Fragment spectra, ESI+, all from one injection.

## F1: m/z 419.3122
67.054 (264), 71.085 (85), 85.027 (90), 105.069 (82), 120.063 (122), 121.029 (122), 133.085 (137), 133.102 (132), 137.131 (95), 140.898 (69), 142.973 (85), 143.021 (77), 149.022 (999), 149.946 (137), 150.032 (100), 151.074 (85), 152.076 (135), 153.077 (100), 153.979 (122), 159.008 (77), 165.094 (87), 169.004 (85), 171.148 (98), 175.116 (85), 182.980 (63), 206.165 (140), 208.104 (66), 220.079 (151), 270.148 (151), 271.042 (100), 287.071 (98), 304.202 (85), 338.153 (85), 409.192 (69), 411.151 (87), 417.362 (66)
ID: Composition C26H43O4+; not identified further. A better scan would help confirm this. Elutes at 23.0 min.
Annotated peaks: 67.054 = C5H7+; 71.085 = C5H11+; 105.069 = C8H9+; 121.029 = C7H5O2+; 149.022 = C8H5O3+; 150.032 = C8H6O3+•; 151.074 = C9H11O2+; 206.165 = C14H22O+•
Ranked candidates for C26H42O4 [M+H]+: Diisononyl phthalate, CC(C)CCCCCCOC(=O)c1ccccc1C(=O)OCCCCCCC(C)C: 0.08; Octyl decyl phthalate, CCCCCCCCCCOC(=O)c1ccccc1C(=O)OCCCCCCCC: 0.03; other: 0.89

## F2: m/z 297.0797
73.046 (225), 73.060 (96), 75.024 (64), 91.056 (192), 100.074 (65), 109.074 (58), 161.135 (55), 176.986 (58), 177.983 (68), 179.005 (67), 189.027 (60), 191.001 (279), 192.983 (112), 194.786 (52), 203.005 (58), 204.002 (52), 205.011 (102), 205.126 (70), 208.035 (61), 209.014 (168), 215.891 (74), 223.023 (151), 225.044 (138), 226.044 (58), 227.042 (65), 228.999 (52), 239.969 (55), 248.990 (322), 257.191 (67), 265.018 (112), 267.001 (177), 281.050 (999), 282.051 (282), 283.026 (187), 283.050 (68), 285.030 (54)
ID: Tentatively Fluzinamide, CNC(=O)N1CC(Oc2cccc(C(F)(F)F)c2)C1 (C12H13F3N2O2, [M+Na]+). A better scan would help confirm this. Elutes at 23.0 min.
Annotated peaks: 91.056 = C4H8FO+; 109.074 = C4H10N2Na+; 209.014 = C7H4F2N2NaO2+; 223.023 = C9H5F3NNaO+•; 225.044 = C8H8F2N2NaO2+; 227.042 = C10H6F3N2O+; 281.050 = C11H9F3N2NaO2+
Ranked candidates for C12H13F3N2O2 [M+Na]+: Fluzinamide, CNC(=O)N1CC(Oc2cccc(C(F)(F)F)c2)C1: 0.51; other: 0.49

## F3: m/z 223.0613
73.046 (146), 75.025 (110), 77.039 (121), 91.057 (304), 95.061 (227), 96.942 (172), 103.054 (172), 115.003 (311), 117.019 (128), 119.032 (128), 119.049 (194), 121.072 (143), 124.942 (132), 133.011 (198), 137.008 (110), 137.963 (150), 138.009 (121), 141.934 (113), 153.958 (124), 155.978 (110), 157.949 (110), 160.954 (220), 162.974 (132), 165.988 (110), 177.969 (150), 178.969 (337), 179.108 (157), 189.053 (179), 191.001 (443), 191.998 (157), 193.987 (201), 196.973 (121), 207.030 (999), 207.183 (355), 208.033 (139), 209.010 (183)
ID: By mass alone: 115.003 C4H3O4+, 103.054 C8H7+, 77.039 C6H5+. Elutes at 23.1 min.

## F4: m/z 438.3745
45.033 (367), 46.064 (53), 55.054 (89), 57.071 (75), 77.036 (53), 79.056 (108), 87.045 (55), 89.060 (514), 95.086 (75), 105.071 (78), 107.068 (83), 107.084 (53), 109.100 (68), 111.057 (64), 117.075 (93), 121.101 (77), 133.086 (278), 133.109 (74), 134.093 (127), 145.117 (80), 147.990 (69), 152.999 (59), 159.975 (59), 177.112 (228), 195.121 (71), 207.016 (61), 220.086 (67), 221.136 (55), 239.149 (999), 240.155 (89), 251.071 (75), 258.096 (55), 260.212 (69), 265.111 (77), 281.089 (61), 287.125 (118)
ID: Tentative composition C23H52NO6+. A better scan would help confirm this. Elutes at 23.1 min.
Annotated peaks: 45.033 = C2H5O+; 55.054 = C4H7+; 57.071 = C4H9+; 87.045 = C4H7O2+; 95.086 = C7H11+; 105.071 = C8H9+; 107.084 = C8H11+; 121.101 = C9H13+; 195.121 = C8H19O5+; 239.149 = C10H23O6+
Ranked candidates for C23H48O6 [M+NH4]+: 2-[2-[2-[2-(2-tridecoxyethoxy)ethoxy]ethoxy]ethoxy]ethanol, CCCCCCCCCCCCCOCCOCCOCCOCCOCCO: 0.25; other: 0.75

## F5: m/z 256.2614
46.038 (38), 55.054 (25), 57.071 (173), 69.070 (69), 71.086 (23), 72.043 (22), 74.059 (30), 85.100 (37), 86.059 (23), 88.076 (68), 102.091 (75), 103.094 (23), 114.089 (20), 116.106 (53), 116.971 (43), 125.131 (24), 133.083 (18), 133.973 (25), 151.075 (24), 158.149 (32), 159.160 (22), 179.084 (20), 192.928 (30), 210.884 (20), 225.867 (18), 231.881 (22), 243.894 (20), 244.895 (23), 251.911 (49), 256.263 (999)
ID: Likely formula C16H33NO ([M+H]+, ion C16H34NO+). Class: Fatty Acyls. Elutes at 23.4 min.
Annotated peaks: 55.054 = C4H7+; 57.071 = C4H9+; 69.070 = C5H9+; 71.086 = C5H11+; 74.059 = C3H8NO+; 85.100 = C6H13+; 86.059 = C4H8NO+; 88.076 = C4H10NO+; 102.091 = C5H12NO+; 116.106 = C6H14NO+; 256.263 = C16H34NO+ (precursor)
Ranked candidates for C16H33NO [M+H]+: Palmitamide, CCCCCCCCCCCCCCCC(N)=O: 0.22; other: 0.78

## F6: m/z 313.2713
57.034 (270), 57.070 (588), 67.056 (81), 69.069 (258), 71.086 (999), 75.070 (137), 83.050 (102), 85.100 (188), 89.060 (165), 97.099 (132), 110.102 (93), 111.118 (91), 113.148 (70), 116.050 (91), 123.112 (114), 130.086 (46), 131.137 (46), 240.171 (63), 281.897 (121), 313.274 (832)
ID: Composition C19H37O3+; not identified further. Elutes at 23.9 min.
Annotated peaks: 57.034 = C3H5O+; 57.070 = C4H9+; 69.069 = C5H9+; 71.086 = C5H11+; 83.050 = C5H7O+; 85.100 = C6H13+; 313.274 = C19H37O3+ (precursor)

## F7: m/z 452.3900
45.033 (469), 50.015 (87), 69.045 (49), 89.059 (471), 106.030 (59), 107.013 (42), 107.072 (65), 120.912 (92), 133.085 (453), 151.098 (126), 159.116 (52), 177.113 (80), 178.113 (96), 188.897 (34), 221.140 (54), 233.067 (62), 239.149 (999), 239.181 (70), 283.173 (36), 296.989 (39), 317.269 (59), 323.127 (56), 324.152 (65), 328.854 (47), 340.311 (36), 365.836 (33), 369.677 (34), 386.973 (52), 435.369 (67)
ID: Tentative composition C24H54NO6+. A better scan would help confirm this. Elutes at 24.2 min.
Annotated peaks: 45.033 = C2H5O+; 159.116 = C12H15+; 239.149 = C10H23O6+; 435.369 = C24H51O6+
Ranked candidates for C24H50O6 [M+NH4]+: CCCCCCCCCCCCCCOCCOCCOCCOCCOCCO: 0.27; CCCCCCCOCCOCCOCCOCCOCCOCCCCCCC: 0.06; other: 0.67

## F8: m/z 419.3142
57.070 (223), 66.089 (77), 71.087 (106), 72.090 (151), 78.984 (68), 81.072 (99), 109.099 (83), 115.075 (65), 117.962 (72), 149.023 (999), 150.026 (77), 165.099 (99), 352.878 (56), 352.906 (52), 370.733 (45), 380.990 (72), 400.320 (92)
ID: Likely formula C26H42O4 ([M+H]+, ion C26H43O4+). Class: Benzene and substituted derivatives. Elutes at 24.2 min.
Annotated peaks: 57.070 = C4H9+; 115.075 = C6H11O2+; 149.023 = C8H5O3+
Ranked candidates for C26H42O4 [M+H]+: Diisononyl phthalate, CC(C)CCCCCCOC(=O)c1ccccc1C(=O)OCCCCCCC(C)C: 0.19; Octyl decyl phthalate, CCCCCCCCCCOC(=O)c1ccccc1C(=O)OCCCCCCCC: 0.05; other: 0.76

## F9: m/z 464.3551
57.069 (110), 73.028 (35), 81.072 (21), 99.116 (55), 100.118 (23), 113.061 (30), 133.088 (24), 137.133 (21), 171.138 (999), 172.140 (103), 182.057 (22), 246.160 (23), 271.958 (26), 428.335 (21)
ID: Tentatively Tetraethylene glycol di(2-ethylhexanoate), CCCCC(CC)C(=O)OCCOCCOCCOCCOC(=O)C(CC)CCCC (C24H46O7, [M+NH4]+). Elutes at 24.2 min.
Annotated peaks: 57.069 = C4H9+; 99.116 = C7H15+; 171.138 = C10H19O2+
Ranked candidates for C24H46O7 [M+NH4]+: Tetraethylene glycol di(2-ethylhexanoate), CCCCC(CC)C(=O)OCCOCCOCCOCCOC(=O)C(CC)CCCC: 0.63; other: 0.37

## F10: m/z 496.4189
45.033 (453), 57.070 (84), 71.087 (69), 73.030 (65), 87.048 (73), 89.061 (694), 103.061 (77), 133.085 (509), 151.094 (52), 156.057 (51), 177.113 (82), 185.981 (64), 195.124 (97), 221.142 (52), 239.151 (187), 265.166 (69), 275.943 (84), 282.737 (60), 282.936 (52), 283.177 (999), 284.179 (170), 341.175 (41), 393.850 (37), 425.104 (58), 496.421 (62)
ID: Tentative composition C26H58NO7+. Elutes at 24.3 min.
Annotated peaks: 45.033 = C2H5O+; 57.070 = C4H9+; 195.124 = C8H19O5+; 265.166 = C12H25O6+; 496.421 = C26H58NO7+ (precursor)
Ranked candidates for C26H54O7 [M+NH4]+: 3,6,9,12,15,18-Hexaoxadotriacontan-1-ol, CCCCCCCCCCCCCCOCCOCCOCCOCCOCCOCCO: 0.17; CCCCCCCCCCCCC(C)OCCOCCOCCOCCOCCOCCO (in silico): 0.07; other: 0.76

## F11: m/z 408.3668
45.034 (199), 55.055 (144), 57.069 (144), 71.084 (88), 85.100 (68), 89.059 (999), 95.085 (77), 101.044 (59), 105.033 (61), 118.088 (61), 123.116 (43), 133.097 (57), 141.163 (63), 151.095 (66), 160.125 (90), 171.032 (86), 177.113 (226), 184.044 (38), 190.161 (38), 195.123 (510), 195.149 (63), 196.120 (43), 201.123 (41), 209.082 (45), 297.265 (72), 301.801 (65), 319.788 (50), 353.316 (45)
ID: Likely formula C22H46O5 ([M+NH4]+, ion C22H50NO5+). Class: Organooxygen compounds. A better scan would help confirm this. Elutes at 24.4 min.
Annotated peaks: 45.034 = C2H5O+; 55.055 = C4H7+; 57.069 = C4H9+; 85.100 = C6H13+; 95.085 = C7H11+; 123.116 = C9H15+; 141.163 = C10H21+; 151.095 = C6H15O4+; 195.123 = C8H19O5+
Ranked candidates for C22H46O5 [M+NH4]+: 2-[2-[2-(2-tetradecoxyethoxy)ethoxy]ethoxy]ethanol, CCCCCCCCCCCCCCOCCOCCOCCOCCO: 0.24; other: 0.76

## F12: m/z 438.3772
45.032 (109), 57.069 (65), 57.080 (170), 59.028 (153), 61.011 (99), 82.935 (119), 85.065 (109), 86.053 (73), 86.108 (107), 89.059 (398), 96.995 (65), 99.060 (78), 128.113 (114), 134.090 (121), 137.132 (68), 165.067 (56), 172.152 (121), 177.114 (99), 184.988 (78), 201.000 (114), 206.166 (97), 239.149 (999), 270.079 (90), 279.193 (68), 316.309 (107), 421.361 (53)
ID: Tentative composition C23H52NO6+. Elutes at 24.9 min.
Annotated peaks: 45.032 = C2H5O+; 57.069 = C4H9+; 85.065 = C5H9O+; 137.132 = C10H17+; 239.149 = C10H23O6+
Ranked candidates for C23H48O6 [M+NH4]+: 2-[2-[2-[2-(2-tridecoxyethoxy)ethoxy]ethoxy]ethoxy]ethanol, CCCCCCCCCCCCCOCCOCCOCCOCCOCCO: 0.15; CC(C)CC(C)CCCC(C)CCOCCOCCOCCOCCOCCO: 0.06; CCC(CCCCCCOCCOCCOCCOCCOCCO)CC(C)C: 0.03; CCCCCCCCCC(CCC)OCCOCCOCCOCCOCCO: 0.03; other: 0.73

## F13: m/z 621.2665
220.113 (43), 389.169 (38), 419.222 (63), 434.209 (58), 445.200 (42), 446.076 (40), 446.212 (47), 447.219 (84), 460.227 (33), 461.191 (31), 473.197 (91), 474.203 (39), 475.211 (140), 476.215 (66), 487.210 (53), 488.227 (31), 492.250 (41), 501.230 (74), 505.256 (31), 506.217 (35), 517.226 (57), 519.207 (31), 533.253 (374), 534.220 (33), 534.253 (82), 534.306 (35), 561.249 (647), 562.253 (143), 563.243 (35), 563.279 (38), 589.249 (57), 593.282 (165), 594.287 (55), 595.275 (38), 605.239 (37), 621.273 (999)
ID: Neutral losses: C2H4O2 to 561.249, C6H10O4 to 475.211. Elutes at 25.1 min.

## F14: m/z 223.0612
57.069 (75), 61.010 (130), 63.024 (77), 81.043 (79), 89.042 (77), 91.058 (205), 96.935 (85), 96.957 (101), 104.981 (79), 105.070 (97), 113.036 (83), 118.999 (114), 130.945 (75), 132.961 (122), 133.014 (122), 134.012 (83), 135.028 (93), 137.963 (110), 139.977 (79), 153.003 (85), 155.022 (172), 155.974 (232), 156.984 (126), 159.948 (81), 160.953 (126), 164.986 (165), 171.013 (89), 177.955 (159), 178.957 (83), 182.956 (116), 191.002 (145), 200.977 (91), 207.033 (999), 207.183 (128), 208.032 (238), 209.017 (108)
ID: Neutral losses: C6H10O5 to 61.010. By mass alone: 105.070 C8H9+, 63.024 C5H3+, 57.069 C4H9+. Elutes at 25.2 min.

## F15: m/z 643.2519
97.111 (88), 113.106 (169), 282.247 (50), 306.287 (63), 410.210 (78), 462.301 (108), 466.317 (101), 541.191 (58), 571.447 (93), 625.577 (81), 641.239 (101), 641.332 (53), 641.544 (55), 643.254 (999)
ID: Tentative composition C36H36N4NaO6+. Another ion of the same compound would help confirm this. Elutes at 25.2 min.

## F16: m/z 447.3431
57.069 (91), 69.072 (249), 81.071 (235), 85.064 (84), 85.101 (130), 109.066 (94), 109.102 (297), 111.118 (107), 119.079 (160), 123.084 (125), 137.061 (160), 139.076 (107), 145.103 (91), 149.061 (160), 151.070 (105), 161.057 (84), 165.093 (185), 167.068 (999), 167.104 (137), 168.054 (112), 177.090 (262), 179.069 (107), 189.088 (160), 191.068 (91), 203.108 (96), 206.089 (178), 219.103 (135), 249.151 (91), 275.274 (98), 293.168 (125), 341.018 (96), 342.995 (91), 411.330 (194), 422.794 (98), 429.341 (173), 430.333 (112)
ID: Tentative composition C28H47O4+. A better scan would help confirm this. Some main peaks are unassigned, so the spectrum may be mixed. Elutes at 25.3 min.

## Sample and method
Acquired on: Bruker Daltonics maXis series
Run type: pooled QC
Method: diluted 1:10 injection, positive mode
Title: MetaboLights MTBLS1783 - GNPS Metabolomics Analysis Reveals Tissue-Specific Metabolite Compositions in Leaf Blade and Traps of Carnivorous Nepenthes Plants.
Tags: GNPS Metabolomics MetaboLights
